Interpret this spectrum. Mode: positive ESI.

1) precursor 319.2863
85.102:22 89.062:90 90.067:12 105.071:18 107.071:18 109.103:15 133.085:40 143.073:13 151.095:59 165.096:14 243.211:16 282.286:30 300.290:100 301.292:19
Low-mass fragments fit 107.071 C4H11O3+, 105.071 C8H9+, 85.102 C6H13+. No confident formula. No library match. Retention 5.3 min.

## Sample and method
Species: Homo sapiens
Instrument: maXis
Preparation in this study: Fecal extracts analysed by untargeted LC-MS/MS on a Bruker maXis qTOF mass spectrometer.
Method: maXis qTOF LC-MS/MS
Material: feces
Plant types per week: fewer than 5
Study: Feature-Based Molecular Networking Workshop - American Gut subset with metadata for plant consumption
